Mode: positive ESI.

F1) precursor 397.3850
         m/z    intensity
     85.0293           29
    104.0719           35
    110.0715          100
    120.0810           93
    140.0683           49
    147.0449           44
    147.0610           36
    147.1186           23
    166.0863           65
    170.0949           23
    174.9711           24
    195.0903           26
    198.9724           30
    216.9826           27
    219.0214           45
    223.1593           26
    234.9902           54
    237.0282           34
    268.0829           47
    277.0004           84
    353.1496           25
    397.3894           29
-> Fragments with one fitting formula: 120.0810 C8H10N+, 85.0293 C4H5O2+. Formula: undetermined. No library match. RT 0.5 min.

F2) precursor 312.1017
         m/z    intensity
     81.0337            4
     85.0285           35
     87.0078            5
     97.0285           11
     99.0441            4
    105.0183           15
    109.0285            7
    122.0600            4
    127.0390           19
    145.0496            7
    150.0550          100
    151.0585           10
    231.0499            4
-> Fragments with one fitting formula: 105.0183 C3H5O4+, 85.0285 C4H5O2+. Candidate ion formulas, none certain: C13H18N3O4S+ (89% of fragment height). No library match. RT 0.6 min.

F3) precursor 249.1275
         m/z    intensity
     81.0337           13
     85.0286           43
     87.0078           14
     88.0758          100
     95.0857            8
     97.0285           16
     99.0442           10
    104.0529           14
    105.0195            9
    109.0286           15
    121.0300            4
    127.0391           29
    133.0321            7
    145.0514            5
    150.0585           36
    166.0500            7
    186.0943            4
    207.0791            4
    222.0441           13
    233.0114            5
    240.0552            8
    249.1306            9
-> Candidate ion formulas, none certain: C10H21N2O3S+ (78% of fragment height). The first would be C10H20N2O3S as [M+H]+. Under C10H21N2O3S+: main product ions: 186.0943 C9H16NOS+, 150.0585 C5H12NO2S+, 133.0321 C5H9O2S+, 127.0391 C6H7O3+, 109.0286 C6H5O2+, 104.0529 C4H10NS+, 99.0442 C5H7O2+, 97.0285 C5H5O2+, 95.0857 C7H11+, 88.0758 C4H10NO+, 87.0078 C3H3O3+, 85.0286 C4H5O2+, 81.0337 C5H5O+. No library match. RT 0.6 min.

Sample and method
Sample origin: Zea mays
MS platform: Q-Exactive
Study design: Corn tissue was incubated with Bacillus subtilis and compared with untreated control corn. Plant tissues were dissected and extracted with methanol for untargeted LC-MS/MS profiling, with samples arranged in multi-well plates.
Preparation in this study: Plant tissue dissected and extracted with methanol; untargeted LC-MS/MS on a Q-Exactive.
Extract: methanol
Treatment: untreated control
Material: corn plant tissue
Dataset: Corn-Bacillus Interaction V
Accession: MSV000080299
